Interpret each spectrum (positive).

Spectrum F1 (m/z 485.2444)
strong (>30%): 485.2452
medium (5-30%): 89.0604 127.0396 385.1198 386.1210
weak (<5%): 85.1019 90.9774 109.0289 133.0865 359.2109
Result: Tentative composition C30H33N2O4+. RT = 1435 s.
Fragment ions: 85.1019 C6H13+; 109.0289 C6H5O2+; 127.0396 C6H7O3+; 385.1198 C23H17N2O4+ (C7H16 lost); 485.2452 precursor

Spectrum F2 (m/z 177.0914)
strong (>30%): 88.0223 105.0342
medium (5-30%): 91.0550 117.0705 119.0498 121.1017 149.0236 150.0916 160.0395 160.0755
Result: The ion is C11H13O2+. RT = 1435 s

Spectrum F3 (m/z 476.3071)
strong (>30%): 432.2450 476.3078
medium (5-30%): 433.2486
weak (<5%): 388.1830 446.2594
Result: C33H38N3+; most likely C33H37N3 as [M+H]+. No structure assigned. RT = 1436 s.
Ranked candidates for C33H37N3 [M+H]+: 0.14 CCN(CC)c1ccc(C(=C2C=CC(=Nc3ccccc3)C=C2)c2ccc(N(CC)CC)cc2)cc1 (in silico); 0.03 CCC1=C(CC)c2cc3[nH]c(cc4cc(cc5[nH]c(cc1n2)c(CC)c5C)C=CC=C4)c(C)c3CC; 0.83 not listed
Fragment ions: 432.2450 C30H30N3+ (C3H8 lost); 476.3078 precursor

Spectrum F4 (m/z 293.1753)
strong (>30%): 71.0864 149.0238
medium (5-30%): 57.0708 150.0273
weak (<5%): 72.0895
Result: Tentatively 2-nonoxycarbonylbenzoic acid, CCCCCCCCCOC(=O)c1ccccc1C(=O)O or a related isomer (C17H24O4, [M+H]+). Class: Benzene and substituted derivatives. RT = 1436 s.
Ranked candidates for C17H24O4 [M+H]+: 0.18 monoisononyl phthalate, CC(C)CCCCCCOC(=O)c1ccccc1C(=O)O; 0.17 2-nonoxycarbonylbenzoic acid, CCCCCCCCCOC(=O)c1ccccc1C(=O)O; 0.65 not listed
Fragment ions: 57.0708 C4H9+; 71.0864 C5H11+; 149.0238 C8H5O3+ (C9H20O lost)

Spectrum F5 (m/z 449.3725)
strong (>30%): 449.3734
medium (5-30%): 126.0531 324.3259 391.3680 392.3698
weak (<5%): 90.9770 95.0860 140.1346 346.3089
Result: Tentatively carboxymethyl-dimethyl-[3-(octadecanoylamino)propyl]azanium, CCCCCCCCCCCCCCCCCC(=O)NCCC[N+](C)(C)CC(=O)[O-] or a related isomer (C25H50N2O3, [M+Na]+). RT = 1437 s.
Ranked candidates for C25H50N2O3 [M+Na]+: 0.56 carboxymethyl-dimethyl-[3-(octadecanoylamino)propyl]azanium, CCCCCCCCCCCCCCCCCC(=O)NCCC[N+](C)(C)CC(=O)[O-]; 0.44 not listed
Fragment ions: 95.0860 C7H11+; 126.0531 C4H9NNaO2+; 346.3089 C21H41NNaO+ (C4H9NO2 lost); 391.3680 C23H48N2NaO+ (C2H2O2 lost); 449.3734 precursor

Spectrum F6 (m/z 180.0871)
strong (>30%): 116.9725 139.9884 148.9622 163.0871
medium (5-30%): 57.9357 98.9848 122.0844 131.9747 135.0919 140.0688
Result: Tentative composition C6H14NO5+. Some main peaks are unassigned, so the spectrum may be mixed. RT = 1437 s

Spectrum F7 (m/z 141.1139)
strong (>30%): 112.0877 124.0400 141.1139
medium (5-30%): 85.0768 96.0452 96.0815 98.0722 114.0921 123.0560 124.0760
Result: C6H13N4+; most likely C6H12N4 as [M+H]+. No structure assigned. RT = 1438 s.
Ranked candidates for C6H12N4 [M+H]+: 0.25 Methenamine, C1N2CN3CN1CN(C2)C3; 0.08 1,3,5,7-tetrazatricyclo[5.1.1.13,5]decane, C1N2CN1CN1CN(C1)C2; 0.67 not listed
Fragment ions: 85.0768 C4H9N2+ (C2H4N2 lost); 98.0722 C4H8N3+ (C2H5N lost); 112.0877 C5H10N3+ (CH3N lost); 141.1139 precursor

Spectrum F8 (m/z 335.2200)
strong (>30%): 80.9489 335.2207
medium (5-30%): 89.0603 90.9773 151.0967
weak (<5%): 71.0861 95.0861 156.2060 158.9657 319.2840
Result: Tentative composition C18H32NaO4+. This spectrum alone may not be enough to confirm it. RT = 1438 s

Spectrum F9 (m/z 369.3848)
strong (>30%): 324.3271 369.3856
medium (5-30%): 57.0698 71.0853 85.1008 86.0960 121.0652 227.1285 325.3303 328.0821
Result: Tentatively Stearamidopropyl dimethylamine, CCCCCCCCCCCCCCCCCC(=O)NCCCN(C)C or a related isomer (C23H48N2O, [M+H]+). Class: Fatty Acyls. RT = 1439 s.
Ranked candidates for C23H48N2O [M+H]+: 0.61 Stearamidopropyl dimethylamine, CCCCCCCCCCCCCCCCCC(=O)NCCCN(C)C; 0.11 N-[3-(dimethylamino)propyl]-16-methylheptadecanamide, CC(C)CCCCCCCCCCCCCCC(=O)NCCCN(C)C; 0.28 not listed
Fragment ions: 57.0698 C4H9+; 71.0853 C5H11+; 85.1008 C6H13+; 86.0960 C5H12N+; 324.3271 C21H42NO+ (C2H7N lost); 369.3856 precursor

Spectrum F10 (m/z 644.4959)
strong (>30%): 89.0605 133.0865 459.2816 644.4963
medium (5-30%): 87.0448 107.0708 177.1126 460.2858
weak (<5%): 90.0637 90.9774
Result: C32H70NO11+; most likely C32H66O11 as [M+NH4]+. No structure assigned. Class: Organooxygen compounds. RT = 1439 s.
Ranked candidates for C32H66O11 [M+NH4]+: 0.37 CCCCCCCCCCCCOCCOCCOCCOCCOCCOCCOCCOCCOCCOCCO; 0.06 CC(C)CC(C)CC(CC(C)C)OCCOCCOCCOCCOCCOCCOCCOCCOCCOCCO; 0.04 CCCCCCCCCCC(C)OCCOCCOCCOCCOCCOCCOCCOCCOCCOCCO (in silico); 0.53 not listed
Fragment ions: 87.0448 C4H7O2+; 89.0605 C4H9O2+; 107.0708 C4H11O3+; 133.0865 C6H13O3+; 177.1126 C8H17O4+; 459.2816 C20H43O11+ (C12H27N lost); 644.4963 precursor

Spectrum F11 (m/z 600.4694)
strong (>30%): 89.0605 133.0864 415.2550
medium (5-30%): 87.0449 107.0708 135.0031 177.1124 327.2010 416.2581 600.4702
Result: [M+NH4]+ of C30H62O10; probably Polidocanol, CCCCCCCCCCCCOCCOCCOCCOCCOCCOCCOCCOCCOCCO or a near isomer. Class: Organooxygen compounds. RT = 1440 s.
Ranked candidates for C30H62O10 [M+NH4]+: 0.71 Polidocanol, CCCCCCCCCCCCOCCOCCOCCOCCOCCOCCOCCOCCOCCO; 0.29 not listed
Fragment ions: 87.0449 C4H7O2+; 89.0605 C4H9O2+; 107.0708 C4H11O3+; 133.0864 C6H13O3+; 177.1124 C8H17O4+; 415.2550 C18H39O10+ (C12H27N lost); 600.4702 precursor

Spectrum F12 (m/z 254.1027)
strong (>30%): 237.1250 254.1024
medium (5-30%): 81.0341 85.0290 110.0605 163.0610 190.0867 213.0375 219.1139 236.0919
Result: C12H16NO5+; most likely C12H15NO5 as [M+H]+. No structure assigned. A better scan would help confirm this. RT = 1441 s.
Fragment ions: 81.0341 C5H5O+ (C7H11NO4 lost); 85.0290 C4H5O2+ (C8H11NO3 lost); 110.0605 C6H8NO+ (C6H8O4 lost); 163.0610 C6H11O5+ (C6H5N lost); 190.0867 C11H12NO2+ (CH2O2 + H2O lost); 254.1024 precursor

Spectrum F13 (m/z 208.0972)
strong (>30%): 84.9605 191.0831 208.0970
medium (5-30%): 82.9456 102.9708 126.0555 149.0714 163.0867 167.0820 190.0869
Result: Tentative composition C11H14NO3+. This spectrum alone may not be enough to confirm it. RT = 1441 s

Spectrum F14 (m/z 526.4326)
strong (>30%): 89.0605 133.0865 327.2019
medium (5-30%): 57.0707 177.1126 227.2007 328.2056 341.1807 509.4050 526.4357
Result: C27H60NO8+; most likely C27H56O8 as [M+NH4]+. No structure assigned. Class: Organooxygen compounds. RT = 1442 s.
Ranked candidates for C27H56O8 [M+NH4]+: 0.12 CCCCCCCCCCCCCOCCOCCOCCOCCOCCOCCOCCO; 0.06 CCCCCCCCCCCC(C)OCCOCCOCCOCCOCCOCCOCCO (in silico); 0.82 not listed
Fragment ions: 57.0707 C4H9+; 526.4357 precursor

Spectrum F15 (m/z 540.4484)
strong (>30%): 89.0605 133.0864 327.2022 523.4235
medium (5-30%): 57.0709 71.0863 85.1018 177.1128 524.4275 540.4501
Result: Tentatively CCCCCCCCCCCCCCOCCOCCOCCOCCOCCOCCOCCO or a related isomer (C28H58O8, [M+NH4]+). RT = 1442 s.
Ranked candidates for C28H58O8 [M+NH4]+: 0.58 CCCCCCCCCCCCCCOCCOCCOCCOCCOCCOCCOCCO; 0.42 not listed
Fragment ions: 57.0709 C4H9+; 71.0863 C5H11+; 85.1018 C6H13+; 327.2022 C14H31O8+; 523.4235 C28H59O8+ (NH3 lost); 540.4501 precursor

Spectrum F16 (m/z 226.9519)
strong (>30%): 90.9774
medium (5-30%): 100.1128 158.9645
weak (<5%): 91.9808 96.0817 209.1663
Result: Likely salt cluster ion: C3H3O6Na4+. RT = 1442 s

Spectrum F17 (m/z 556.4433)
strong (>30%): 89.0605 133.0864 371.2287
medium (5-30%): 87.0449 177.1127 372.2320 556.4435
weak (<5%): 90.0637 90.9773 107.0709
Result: [M+NH4]+ of C28H58O9; probably Octaethylene glycol monododecyl ether, CCCCCCCCCCCCOCCOCCOCCOCCOCCOCCOCCOCCO or a near isomer. RT = 1443 s.
Ranked candidates for C28H58O9 [M+NH4]+: 0.72 Octaethylene glycol monododecyl ether, CCCCCCCCCCCCOCCOCCOCCOCCOCCOCCOCCOCCO; 0.28 not listed
Fragment ions: 87.0449 C4H7O2+; 89.0605 C4H9O2+; 107.0709 C4H11O3+; 133.0864 C6H13O3+; 177.1127 C8H17O4+; 371.2287 C16H35O9+ (C12H27N lost); 556.4435 precursor

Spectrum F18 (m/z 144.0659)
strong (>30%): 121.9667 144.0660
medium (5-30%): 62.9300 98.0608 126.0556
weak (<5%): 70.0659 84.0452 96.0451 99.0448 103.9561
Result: The ion is C6H10NO3+. May be an in-source fragment. Some main peaks are unassigned, so the spectrum may be mixed. RT = 1445 s

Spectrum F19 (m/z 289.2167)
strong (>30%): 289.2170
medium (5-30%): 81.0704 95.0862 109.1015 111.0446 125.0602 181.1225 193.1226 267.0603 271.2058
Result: The ion is C19H29O2+. RT = 1445 s.
Ranked candidates for C19H28O2 [M+H]+: 0.14 CC12CCCC1C1CCC3CC(=O)C=C(O)C3(C)C1CC2; 0.86 not listed
Fragment ions: 81.0704 C6H9+; 95.0862 C7H11+ (C12H18O2 lost); 109.1015 C8H13+ (C11H16O2 lost); 111.0446 C6H7O2+ (C13H22 lost); 125.0602 C7H9O2+ (C12H20 lost); 181.1225 C11H17O2+ (C8H12 lost); 193.1226 C12H17O2+ (C7H12 lost); 289.2170 precursor

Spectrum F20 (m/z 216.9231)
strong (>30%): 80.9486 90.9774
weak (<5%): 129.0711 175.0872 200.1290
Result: Likely salt cluster ion: C2H2O4ClNa4+. RT = 1446 s

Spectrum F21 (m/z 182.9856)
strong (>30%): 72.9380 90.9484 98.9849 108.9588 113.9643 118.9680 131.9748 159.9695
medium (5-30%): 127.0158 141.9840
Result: Formula: undetermined. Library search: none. RT = 1446 s

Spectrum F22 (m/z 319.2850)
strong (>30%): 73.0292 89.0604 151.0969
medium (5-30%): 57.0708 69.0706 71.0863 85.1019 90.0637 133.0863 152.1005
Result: C18H39O4+; most likely C18H38O4 as [M+H]+. No structure assigned. RT = 1450 s.
Ranked candidates for C18H38O4 [M+H]+: 0.30 Triethylene Glycol Monododecyl Ether, CCCCCCCCCCCCOCCOCCOCCO; 0.70 not listed
Fragment ions: 57.0708 C4H9+; 69.0706 C5H9+; 71.0863 C5H11+; 73.0292 C3H5O2+; 85.1019 C6H13+; 151.0969 C6H15O4+ (C12H24 lost)

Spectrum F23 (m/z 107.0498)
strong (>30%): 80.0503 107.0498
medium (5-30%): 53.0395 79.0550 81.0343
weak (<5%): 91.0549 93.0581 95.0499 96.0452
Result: The ion is C7H7O+. RT = 1452 s

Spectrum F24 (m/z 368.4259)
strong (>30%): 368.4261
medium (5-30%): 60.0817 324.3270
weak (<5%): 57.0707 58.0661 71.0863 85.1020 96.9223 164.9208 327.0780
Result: Tentative composition C25H54N+. RT = 1453 s.
Ranked candidates for C25H54N [M]+: 0.51 docosyl(trimethyl)azanium, CCCCCCCCCCCCCCCCCCCCCC[N+](C)(C)C; 0.49 not listed
Fragment ions: 57.0707 C4H9+; 58.0661 C3H8N+; 60.0817 C3H10N+; 71.0863 C5H11+; 85.1020 C6H13+; 368.4261 precursor

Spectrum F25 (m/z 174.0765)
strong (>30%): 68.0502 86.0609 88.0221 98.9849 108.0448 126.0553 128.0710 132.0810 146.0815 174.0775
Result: Tentative composition C7H12NO4+. RT = 1454 s.
Fragment ions: 68.0502 C4H6N+ (C3H6O4 lost); 86.0609 C4H8NO+ (C3H4O3 lost); 108.0448 C6H6NO+ (CH6O3 lost); 126.0553 C6H8NO2+ (CH4O2 lost); 128.0710 C6H10NO2+ (CH2O2 lost); 146.0815 C6H12NO3+ (CO lost); 174.0775 precursor

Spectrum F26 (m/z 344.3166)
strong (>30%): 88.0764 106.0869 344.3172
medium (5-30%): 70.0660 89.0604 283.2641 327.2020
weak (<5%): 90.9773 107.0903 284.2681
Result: [M+H]+ of C20H41NO3; probably N,N-bis(2-hydroxyethyl)hexadecanamide, CCCCCCCCCCCCCCCC(=O)N(CCO)CCO or a near isomer. Class: Fatty Acyls. RT = 1454 s.
Ranked candidates for C20H41NO3 [M+H]+: 0.77 N,N-bis(2-hydroxyethyl)hexadecanamide, CCCCCCCCCCCCCCCC(=O)N(CCO)CCO; 0.23 not listed
Fragment ions: 70.0660 C4H8N+; 88.0764 C4H10NO+; 106.0869 C4H12NO2+; 283.2641 C18H35O2+ (C2H7NO lost); 344.3172 precursor

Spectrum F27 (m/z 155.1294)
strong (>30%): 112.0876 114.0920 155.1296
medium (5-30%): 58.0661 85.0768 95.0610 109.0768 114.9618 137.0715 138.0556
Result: C7H15N4+; most likely C7H14N4 as [M+H]+. No structure assigned. RT = 1455 s

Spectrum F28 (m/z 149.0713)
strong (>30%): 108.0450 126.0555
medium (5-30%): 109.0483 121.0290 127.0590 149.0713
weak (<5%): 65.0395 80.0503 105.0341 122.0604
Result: Tentative composition C8H9N2O+. Some main peaks are unassigned, so the spectrum may be mixed. RT = 1456 s

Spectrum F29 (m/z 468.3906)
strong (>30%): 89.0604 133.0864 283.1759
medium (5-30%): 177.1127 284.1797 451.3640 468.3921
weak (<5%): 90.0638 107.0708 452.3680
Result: C24H54NO7+; most likely C24H50O7 as [M+NH4]+. No structure assigned. Class: Organooxygen compounds. RT = 1456 s.
Ranked candidates for C24H50O7 [M+NH4]+: 0.19 Hexaethylene glycol monododecyl ether, CCCCCCCCCCCCOCCOCCOCCOCCOCCOCCO; 0.06 CCCCCCCCCCC(C)OCCOCCOCCOCCOCCOCCO (in silico); 0.06 CCCCCCCC(CCCC)OCCOCCOCCOCCOCCOCCO; 0.03 CCCCCCCCCC(CC)OCCOCCOCCOCCOCCOCCO (in silico); 0.66 not listed
Fragment ions: 283.1759 C12H27O7+ (C12H27N lost); 468.3921 precursor

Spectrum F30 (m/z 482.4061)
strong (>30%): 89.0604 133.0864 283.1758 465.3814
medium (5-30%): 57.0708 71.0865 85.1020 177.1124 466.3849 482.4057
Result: C25H56NO7+; most likely C25H52O7 as [M+NH4]+. No structure assigned. Class: Organooxygen compounds. RT = 1458 s.
Ranked candidates for C25H52O7 [M+NH4]+: 0.28 CCCCCCCCCCCCCOCCOCCOCCOCCOCCOCCO; 0.06 CCCCCCCCCCCC(C)OCCOCCOCCOCCOCCOCCO (in silico); 0.66 not listed
Fragment ions: 57.0708 C4H9+; 71.0865 C5H11+; 85.1020 C6H13+; 283.1758 C12H27O7+ (C13H29N lost); 465.3814 C25H53O7+ (NH3 lost); 482.4057 precursor

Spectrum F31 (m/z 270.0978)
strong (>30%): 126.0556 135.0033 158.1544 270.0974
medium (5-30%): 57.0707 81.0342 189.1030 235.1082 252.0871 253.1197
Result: Tentative composition C12H16NO6+. This spectrum alone may not be enough to confirm it. RT = 1459 s

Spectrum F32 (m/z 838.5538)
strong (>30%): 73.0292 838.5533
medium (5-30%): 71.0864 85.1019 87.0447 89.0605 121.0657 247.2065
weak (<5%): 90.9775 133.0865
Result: Tentatively CCCCCCCCCc1ccc(OCCOCCOCCOCCOCCOCCOCCOCCOCCOCCOCCOCCOCC(=O)OC)cc1 or a related isomer (C42H76O15, [M+NH4]+). RT = 1459 s.
Ranked candidates for C42H76O15 [M+NH4]+: 0.20 CCCCCCCCCc1ccc(OCCOCCOCCOCCOCCOCCOCCOCCOCCOCCOCCOCCOCCC(=O)O)cc1; 0.13 CCCCCCCCCc1ccc(OCCOCCOCCOCCOCCOCCOCCOCCOCCOCCOCCOCCOCCOC=O)cc1 (in silico); 0.05 CCCCCCCCCc1ccc(OCCOCCOCCOCCOCCOCCOCCOCCOCCOCCOCCOCCOCC(=O)OC)cc1; 0.62 not listed
Fragment ions: 71.0864 C5H11+; 73.0292 C3H5O2+; 85.1019 C6H13+; 87.0447 C4H7O2+; 89.0605 C4H9O2+; 121.0657 C8H9O+; 247.2065 C17H27O+; 838.5533 precursor

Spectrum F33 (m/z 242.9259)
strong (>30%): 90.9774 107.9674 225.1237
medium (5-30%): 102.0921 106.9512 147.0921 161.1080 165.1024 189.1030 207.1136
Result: Formula: undetermined. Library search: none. RT = 1459 s

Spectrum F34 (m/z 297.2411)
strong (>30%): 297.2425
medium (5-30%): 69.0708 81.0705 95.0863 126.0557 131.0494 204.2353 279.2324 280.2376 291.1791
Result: Tentative composition C16H34NaO3+. Another ion of the same compound would help confirm this. RT = 1461 s

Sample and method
Species: Cyrtopodium glutiniferum
Acquired on: Q Exactive Plus
Preparation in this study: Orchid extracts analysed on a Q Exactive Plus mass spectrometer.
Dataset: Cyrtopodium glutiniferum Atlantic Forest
